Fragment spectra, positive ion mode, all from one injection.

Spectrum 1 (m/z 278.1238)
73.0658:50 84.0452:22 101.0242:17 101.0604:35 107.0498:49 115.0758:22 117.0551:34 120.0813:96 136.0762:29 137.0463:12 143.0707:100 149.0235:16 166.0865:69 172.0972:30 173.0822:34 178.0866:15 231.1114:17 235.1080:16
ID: Best ion formula, uncertain: C11H20NO7+. This scan alone may not settle the call. It comes off at 222 s.
Peak formulas, by exact mass: 178.0866 C10H12NO2+; 173.0822 C8H13O4+; 172.0972 C8H14NO3+; 166.0865 C9H12NO2+; 149.0235 C8H5O3+; 117.0551 C5H9O3+; 115.0758 C6H11O2+; 107.0498 C7H7O+; 101.0604 C5H9O2+; 101.0242 C4H5O3+; 73.0658 C4H9O+

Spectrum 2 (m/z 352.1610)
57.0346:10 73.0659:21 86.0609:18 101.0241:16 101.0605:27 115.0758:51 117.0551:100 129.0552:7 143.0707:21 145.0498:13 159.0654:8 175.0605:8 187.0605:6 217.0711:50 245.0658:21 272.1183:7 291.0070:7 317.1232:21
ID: By mass alone: 129.0552 C6H9O3+, 117.0551 C5H9O3+, 101.0605 C5H9O2+, 101.0241 C4H5O3+, 86.0609 C4H8NO+, 73.0659 C4H9O+. It comes off at 222 s.

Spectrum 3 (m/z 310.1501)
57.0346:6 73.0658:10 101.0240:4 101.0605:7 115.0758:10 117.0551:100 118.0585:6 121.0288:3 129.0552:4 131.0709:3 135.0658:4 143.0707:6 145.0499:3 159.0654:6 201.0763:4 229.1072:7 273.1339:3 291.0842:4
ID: Candidate ion formulas, none certain: C12H24NO8+, score 0.71. If right, neutral C12H20O8, [M+NH4]+. Under C12H24NO8+: assigned ions: 229.1072 C11H17O5+, 159.0654 C7H11O4+, 117.0551 C5H9O3+, 115.0758 C6H11O2+, 101.0605 C5H9O2+, 101.0240 C4H5O3+, 73.0658 C4H9O+, 57.0346 C3H5O+. It comes off at 222 s.

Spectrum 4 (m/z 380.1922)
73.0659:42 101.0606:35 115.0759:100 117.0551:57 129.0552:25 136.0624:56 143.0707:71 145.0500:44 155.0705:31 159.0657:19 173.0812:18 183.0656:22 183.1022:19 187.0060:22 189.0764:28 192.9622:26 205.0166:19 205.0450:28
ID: By mass alone: 129.0552 C6H9O3+, 117.0551 C5H9O3+, 115.0759 C6H11O2+, 101.0606 C5H9O2+, 73.0659 C4H9O+. Candidate ion formulas, none certain: C16H30NO9+, score 0.39. It comes off at 221 s.

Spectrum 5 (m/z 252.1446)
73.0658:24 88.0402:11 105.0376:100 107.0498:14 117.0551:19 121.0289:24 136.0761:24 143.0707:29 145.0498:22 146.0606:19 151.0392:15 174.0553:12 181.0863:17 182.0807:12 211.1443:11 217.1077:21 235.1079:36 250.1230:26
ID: Best ion formula, uncertain: C10H22NO6+. This spectrum alone may not be enough to confirm it. It comes off at 220 s.

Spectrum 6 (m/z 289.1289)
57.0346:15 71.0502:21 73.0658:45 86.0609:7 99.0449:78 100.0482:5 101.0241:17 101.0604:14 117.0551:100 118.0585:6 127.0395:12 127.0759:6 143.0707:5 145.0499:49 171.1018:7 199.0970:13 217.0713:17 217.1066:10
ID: Candidate ion formulas, none certain: C13H21O7+, score 0.64. If right, neutral C13H20O7, [M+H]+. Under C13H21O7+: assigned ions: 217.1066 C10H17O5+, 217.0713 C9H13O6+, 199.0970 C10H15O4+, 171.1018 C9H15O3+, 145.0499 C6H9O4+, 127.0759 C7H11O2+, 127.0395 C6H7O3+, 117.0551 C5H9O3+, 101.0604 C5H9O2+, 101.0241 C4H5O3+, 99.0449 C5H7O2+, 73.0658 C4H9O+, 71.0502 C4H7O+, 57.0346 C3H5O+. It comes off at 220 s.

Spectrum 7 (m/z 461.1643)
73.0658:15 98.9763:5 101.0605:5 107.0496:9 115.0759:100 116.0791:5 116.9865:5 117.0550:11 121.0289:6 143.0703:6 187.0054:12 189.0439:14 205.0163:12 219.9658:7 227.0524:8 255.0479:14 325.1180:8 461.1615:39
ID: By mass alone: 117.0550 C5H9O3+, 115.0759 C6H11O2+, 107.0496 C7H7O+, 101.0605 C5H9O2+, 73.0658 C4H9O+. It comes off at 221 s.

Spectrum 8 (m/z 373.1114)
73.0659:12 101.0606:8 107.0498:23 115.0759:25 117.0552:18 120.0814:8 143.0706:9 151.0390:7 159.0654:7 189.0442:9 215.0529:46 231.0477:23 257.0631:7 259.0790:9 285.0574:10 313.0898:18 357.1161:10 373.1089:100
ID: By mass alone: 120.0814 C8H10N+, 117.0552 C5H9O3+, 115.0759 C6H11O2+, 107.0498 C7H7O+, 101.0606 C5H9O2+, 73.0659 C4H9O+. It comes off at 222 s.

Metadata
Source: Fusarium fujikuroi
Acquired on: Q Exactive
Run details: treatment: unconditioned medium control; medium: high-nitrogen ICI medium (60 mM NH4NO3); material: culture extract
Study: Fusarium
Tags: Co-Culture 10% ICI 100% ICI
